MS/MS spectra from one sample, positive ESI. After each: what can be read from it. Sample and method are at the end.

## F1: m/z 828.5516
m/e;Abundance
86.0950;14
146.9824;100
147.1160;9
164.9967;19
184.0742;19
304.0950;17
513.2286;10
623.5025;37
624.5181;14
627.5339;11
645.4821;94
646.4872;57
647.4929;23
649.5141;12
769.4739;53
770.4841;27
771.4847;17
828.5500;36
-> Composition C46H80NNaO8P+; not identified further. (p = 0.98). Retention time: 365 s.
Peaks:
  828.5500 = C46H80NNaO8P+ (precursor)
  771.4847 = C42H71NNaO8P+•
  770.4841 = C43H72NaO8P+•
  147.1160 = C11H15+
  146.9824 = C2H5NaO4P+

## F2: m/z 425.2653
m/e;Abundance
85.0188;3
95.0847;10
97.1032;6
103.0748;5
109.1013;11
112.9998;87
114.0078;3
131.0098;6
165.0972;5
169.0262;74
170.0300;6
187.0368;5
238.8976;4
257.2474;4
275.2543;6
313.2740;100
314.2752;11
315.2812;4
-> [M+H]+ of C20H41O7P; a weak lead is CCCCCCCCCCCCCCCC(=O)OCC(O)COP(=O)(O)OC or something close to it. (p = 0.60). Retention time: 266 s.
Peaks:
  313.2740 = C19H37O3+
  257.2474 = C16H33O2+
  187.0368 = C4H12O6P+
  169.0262 = C4H10O5P+
  131.0098 = CH8O5P+
  112.9998 = CH6O4P+
  109.1013 = C8H13+
  103.0748 = C5H11O2+
  95.0847 = C7H11+
Candidates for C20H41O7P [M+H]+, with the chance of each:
  CCCCCCCCCCCCCCCC(=O)OCC(O)COP(=O)(O)OC (0.60)
  CCCCCCCCCCCCCCCC(=O)OC(CO)COP(=O)(O)OC (in silico) (0.05)
  other (0.35)

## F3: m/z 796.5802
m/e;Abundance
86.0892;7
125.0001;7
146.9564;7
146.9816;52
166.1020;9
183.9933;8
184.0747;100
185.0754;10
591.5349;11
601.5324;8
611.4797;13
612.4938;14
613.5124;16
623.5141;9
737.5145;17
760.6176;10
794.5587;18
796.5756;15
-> Best ion formula, uncertain: C45H83NO8P+. Retention time: 377 s.

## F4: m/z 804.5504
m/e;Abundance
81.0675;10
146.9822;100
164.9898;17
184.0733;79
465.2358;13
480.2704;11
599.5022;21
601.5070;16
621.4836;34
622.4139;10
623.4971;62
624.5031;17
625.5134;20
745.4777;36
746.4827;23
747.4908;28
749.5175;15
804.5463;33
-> Best ion formula, uncertain: C46H79NO8P+. A better scan would help confirm this. (p = 0.87). Retention time: 310 s.
Peaks:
  804.5463 = C46H79NO8P+ (precursor)
  749.5175 = C46H72NO5P+•
  745.4777 = C43H70O8P+ (loss of C3H9N)
  599.5022 = C39H67O4+
  480.2704 = C22H43NO8P+
  184.0733 = C5H15NO4P+

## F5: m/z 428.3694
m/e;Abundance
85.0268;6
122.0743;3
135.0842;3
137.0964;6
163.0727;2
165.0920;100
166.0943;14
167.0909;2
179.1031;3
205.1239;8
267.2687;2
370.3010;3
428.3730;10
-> Small ions: 165.0920 C10H13O2+, 137.0964 C9H13O+. No formula scored well. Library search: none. Retention time: 275 s.

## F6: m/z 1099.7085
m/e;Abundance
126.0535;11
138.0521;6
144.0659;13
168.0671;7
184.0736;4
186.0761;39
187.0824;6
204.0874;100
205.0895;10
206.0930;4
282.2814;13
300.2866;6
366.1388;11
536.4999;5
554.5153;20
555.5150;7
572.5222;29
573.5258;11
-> C54H103N2O20+; most likely C54H102N2O20 as [M+H]+. No structure assigned. (p = 0.70). Retention time: 386 s.
Peaks:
  366.1388 = C14H24NO10+
  204.0874 = C8H14NO5+
  186.0761 = C8H12NO4+
  144.0659 = C6H10NO3+

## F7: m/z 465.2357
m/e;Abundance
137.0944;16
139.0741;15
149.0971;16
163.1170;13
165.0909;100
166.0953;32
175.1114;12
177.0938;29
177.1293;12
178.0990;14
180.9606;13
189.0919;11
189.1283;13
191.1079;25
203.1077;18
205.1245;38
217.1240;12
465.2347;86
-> Small ions: 149.0971 C10H13O+. No formula scored well. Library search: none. Retention time: 363 s.

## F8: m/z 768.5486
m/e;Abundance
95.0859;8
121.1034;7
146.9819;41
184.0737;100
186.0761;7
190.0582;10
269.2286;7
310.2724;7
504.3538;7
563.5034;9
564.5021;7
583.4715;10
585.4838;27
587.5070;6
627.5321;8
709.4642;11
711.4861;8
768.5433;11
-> Best ion formula, uncertain: C43H79NO8P+. A better scan would help confirm this. (p = 0.83). Retention time: 335 s.
Peaks:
  627.5321 = C41H71O4+
  564.5021 = C35H66NO4+
  563.5034 = C36H67O4+
  184.0737 = C5H15NO4P+
  95.0859 = C7H11+

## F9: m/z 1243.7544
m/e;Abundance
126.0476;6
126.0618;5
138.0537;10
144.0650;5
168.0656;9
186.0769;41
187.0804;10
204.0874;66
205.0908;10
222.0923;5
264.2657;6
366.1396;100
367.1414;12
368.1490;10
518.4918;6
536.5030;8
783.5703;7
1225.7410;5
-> [M+H]+ of C60H110N2O24; a weak lead is iGb4Cer t18:0/16:1, CCCCCCC=CCCCCCCCC(=O)NC(COC1OC(CO)C(OC2OC(CO)C(O)C(OC3OC(CO)C(O)C(OC4OC(CO)C(O)C(O)C4NC(C)=O)C3O)C2O)C(O)C1O)C(O)C(O)CCCCCCCCCCCCCC or something close to it. Class: Sphingolipids. A better scan would help confirm this. (p = 0.51). Retention time: 391 s.
Peaks:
  1225.7410 = C60H109N2O23+ (loss of H2O)
  518.4918 = C34H64NO2+
  368.1490 = C21H22NO5+
  366.1396 = C14H24NO10+
  222.0923 = C15H12NO+
  204.0874 = C8H14NO5+
  186.0769 = C8H12NO4+
  168.0656 = C8H10NO3+
  144.0650 = C6H10NO3+

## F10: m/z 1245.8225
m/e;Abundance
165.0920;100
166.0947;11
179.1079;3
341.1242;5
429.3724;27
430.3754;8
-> Best ion formula, uncertain: C70H117O18+. Class: Prenol lipids. (p = 0.77). Retention time: 279 s.
Peaks:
  429.3724 = C29H49O2+
  341.1242 = C16H21O8+
  165.0920 = C10H13O2+

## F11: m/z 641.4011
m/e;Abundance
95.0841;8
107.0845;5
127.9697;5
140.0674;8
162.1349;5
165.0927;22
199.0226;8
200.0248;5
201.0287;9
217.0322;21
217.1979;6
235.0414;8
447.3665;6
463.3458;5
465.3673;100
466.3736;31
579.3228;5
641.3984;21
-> Best ion formula, uncertain: C36H58NaO8+. A better scan would help confirm this. Retention time: 291 s.

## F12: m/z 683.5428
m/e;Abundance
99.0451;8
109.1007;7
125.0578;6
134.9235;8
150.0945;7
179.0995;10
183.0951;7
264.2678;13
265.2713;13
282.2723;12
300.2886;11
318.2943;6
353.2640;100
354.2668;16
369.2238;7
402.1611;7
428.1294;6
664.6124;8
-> Composition C38H76NaO8+; not identified further. A better scan would help confirm this. Retention time: 327 s.

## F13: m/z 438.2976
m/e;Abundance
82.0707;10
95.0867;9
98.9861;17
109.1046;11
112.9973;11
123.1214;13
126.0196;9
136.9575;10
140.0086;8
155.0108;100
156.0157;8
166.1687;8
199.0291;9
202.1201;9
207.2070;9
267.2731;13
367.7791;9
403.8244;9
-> Best ion formula, uncertain: C21H45NO6P+. (p = 0.79). Retention time: 356 s.
Peaks:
  155.0108 = C3H8O5P+
  126.0196 = C5H4NO3+

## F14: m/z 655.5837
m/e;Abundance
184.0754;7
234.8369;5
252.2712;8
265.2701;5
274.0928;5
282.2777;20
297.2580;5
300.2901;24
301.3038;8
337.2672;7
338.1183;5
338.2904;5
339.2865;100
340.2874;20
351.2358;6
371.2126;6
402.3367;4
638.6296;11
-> Best ion formula, uncertain: C38H80NaO6+. A better scan would help confirm this. (p = 0.89). Retention time: 358 s.
Peaks:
  339.2865 = C19H40NaO3+

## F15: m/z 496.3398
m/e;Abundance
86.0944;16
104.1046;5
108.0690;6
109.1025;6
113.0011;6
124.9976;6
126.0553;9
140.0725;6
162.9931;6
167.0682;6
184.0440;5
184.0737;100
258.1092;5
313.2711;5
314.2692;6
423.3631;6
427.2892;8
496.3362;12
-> Composition C24H51NO7P+; not identified further. A better scan would help confirm this. (p = 0.98). Retention time: 308 s.
Peaks:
  496.3362 = C24H51NO7P+ (precursor)
  314.2692 = C18H36NO3+
  258.1092 = C8H21NO6P+
  184.0737 = C5H15NO4P+
  126.0553 = C6H8NO2+

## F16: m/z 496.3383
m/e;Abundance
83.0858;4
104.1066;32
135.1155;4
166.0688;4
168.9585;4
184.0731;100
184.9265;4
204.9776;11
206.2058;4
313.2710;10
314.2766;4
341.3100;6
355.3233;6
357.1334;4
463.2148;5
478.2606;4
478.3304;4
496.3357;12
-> Composition C24H51NO7P+; not identified further. Class: Glycerophospholipids. A better scan would help confirm this. (p = 0.98). Retention time: 266 s.
Peaks:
  496.3357 = C24H51NO7P+ (precursor)
  184.0731 = C5H15NO4P+
  104.1066 = C5H14NO+
  83.0858 = C6H11+

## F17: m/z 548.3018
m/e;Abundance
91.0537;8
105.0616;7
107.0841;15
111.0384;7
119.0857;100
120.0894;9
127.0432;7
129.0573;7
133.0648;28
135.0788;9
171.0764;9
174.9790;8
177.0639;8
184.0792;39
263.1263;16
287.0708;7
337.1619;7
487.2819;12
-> Small ions: 171.0764 C7H11N2O3+, 119.0857 C9H11+, 91.0537 C7H7+. No formula scored well. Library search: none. Retention time: 344 s.

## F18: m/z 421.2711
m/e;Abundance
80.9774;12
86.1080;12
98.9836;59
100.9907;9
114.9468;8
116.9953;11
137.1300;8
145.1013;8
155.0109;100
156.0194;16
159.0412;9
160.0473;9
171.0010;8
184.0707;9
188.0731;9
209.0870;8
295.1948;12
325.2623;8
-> C21H42O6P+; most likely C21H41O6P as [M+H]+. No structure assigned. (p = 0.76). Retention time: 356 s.
Peaks:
  159.0412 = C3H12O5P+
  155.0109 = C3H8O5P+
  145.1013 = C11H13+
  98.9836 = H4O4P+
Candidates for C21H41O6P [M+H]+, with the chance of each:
  CPA(18:0/0:0), CCCCCCCCCCCCCCCCCC(=O)OCC1COP(=O)(O)O1 (0.34)
  CCCCCCCC=CCCCCCCCCC1OCC(COP(=O)(O)O)O1 (0.08)
  other (0.58)

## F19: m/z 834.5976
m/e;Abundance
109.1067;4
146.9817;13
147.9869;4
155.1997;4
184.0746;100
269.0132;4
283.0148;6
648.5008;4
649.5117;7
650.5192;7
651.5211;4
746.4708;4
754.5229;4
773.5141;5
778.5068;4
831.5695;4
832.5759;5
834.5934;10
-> Probably PC 40:6, C48H84NO8P, as [M+H]+. (p = 0.88). Retention time: 350 s.
Peaks:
  834.5934 = C48H85NO8P+ (precursor)
  283.0148 = C15H8O4P+
  184.0746 = C5H15NO4P+

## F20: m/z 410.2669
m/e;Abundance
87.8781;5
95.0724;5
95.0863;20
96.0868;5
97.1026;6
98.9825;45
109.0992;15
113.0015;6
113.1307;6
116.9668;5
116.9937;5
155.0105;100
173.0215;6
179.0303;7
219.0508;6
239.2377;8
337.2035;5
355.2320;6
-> Best ion formula, uncertain: C19H41NO6P+. A better scan would help confirm this. (p = 0.89). Retention time: 282 s.
Peaks:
  239.2377 = C16H31O+
  173.0215 = C3H10O6P+
  155.0105 = C3H8O5P+
  95.0863 = C7H11+

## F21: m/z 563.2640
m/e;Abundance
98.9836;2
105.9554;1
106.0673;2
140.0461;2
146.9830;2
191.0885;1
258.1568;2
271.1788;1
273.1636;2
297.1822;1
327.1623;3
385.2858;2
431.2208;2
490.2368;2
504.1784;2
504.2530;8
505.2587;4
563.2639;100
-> Best ion formula, uncertain: C34H35N4O4+. A better scan would help confirm this. Retention time: 323 s.

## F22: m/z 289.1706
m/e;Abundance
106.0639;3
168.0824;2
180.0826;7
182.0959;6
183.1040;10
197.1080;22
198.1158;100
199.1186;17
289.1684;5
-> [M+H]+ of C20H20N2; best candidate, uncertain: DTPD, Cc1ccccc1Nc1ccc(Nc2ccccc2C)cc1. (p = 0.68). Retention time: 272 s.
Peaks:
  289.1684 = C20H21N2+ (precursor)
  198.1158 = C13H14N2+•
  197.1080 = C13H13N2+ (loss of C7H8)
  183.1040 = C13H13N+•
  182.0959 = C13H12N+
Candidates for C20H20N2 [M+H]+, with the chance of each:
  DTPD, Cc1ccccc1Nc1ccc(Nc2ccccc2C)cc1 (0.68)
  1-N,4-N-bis(4-methylphenyl)benzene-1,4-diamine, Cc1ccc(Nc2ccc(Nc3ccc(C)cc3)cc2)cc1 (0.08)
  1-N,4-N-bis(3-methylphenyl)benzene-1,4-diamine, Cc1cccc(Nc2ccc(Nc3cccc(C)c3)cc2)c1 (0.03)
  other (0.21)

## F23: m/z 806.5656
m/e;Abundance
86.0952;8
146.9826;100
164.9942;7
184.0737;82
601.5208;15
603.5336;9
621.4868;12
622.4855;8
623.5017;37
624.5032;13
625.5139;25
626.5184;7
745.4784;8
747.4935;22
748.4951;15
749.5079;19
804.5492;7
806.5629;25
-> Best ion formula, uncertain: C46H81NO8P+. Class: Glycerophospholipids. (p = 0.63). Retention time: 339 s.
Peaks:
  806.5629 = C46H81NO8P+ (precursor)
  749.5079 = C43H74O8P+ (loss of C3H7N)
  748.4951 = C42H71NO8P+ (loss of C4H10)
  747.4935 = C43H72O8P+ (loss of C3H9N)
  622.4855 = C40H64NO4+
  603.5336 = C39H71O4+
  601.5208 = C39H69O4+
  184.0737 = C5H15NO4P+
  164.9942 = C4H6O5P+

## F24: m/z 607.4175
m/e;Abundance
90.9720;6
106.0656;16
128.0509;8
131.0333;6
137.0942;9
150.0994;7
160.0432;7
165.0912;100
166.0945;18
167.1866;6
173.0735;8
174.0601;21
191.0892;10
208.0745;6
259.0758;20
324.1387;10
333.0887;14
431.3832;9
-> Composition C35H59O8+; not identified further. A better scan would help confirm this. (p = 0.95). Retention time: 307 s.
Peaks:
  259.0758 = C18H11O2+
  165.0912 = C10H13O2+
  131.0333 = C5H7O4+

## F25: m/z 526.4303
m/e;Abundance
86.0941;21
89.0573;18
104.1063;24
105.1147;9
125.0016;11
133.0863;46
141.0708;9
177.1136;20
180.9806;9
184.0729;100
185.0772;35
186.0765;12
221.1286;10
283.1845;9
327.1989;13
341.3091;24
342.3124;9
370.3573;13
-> Small ions: 141.0708 C11H9+, 133.0863 C6H13O3+, 104.1063 C5H14NO+. Possible markers: 133.0863 (polyethylene glycol unit), 104.1063 (choline). No formula scored well. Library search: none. Retention time: 294 s.

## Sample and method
Organism: Mus musculus
MS platform: impact
This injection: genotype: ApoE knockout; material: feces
Study: ApoE-Knockout Mice Hypoxia Antibiotics
Keywords: Fecal, Mouse, Hypoxia
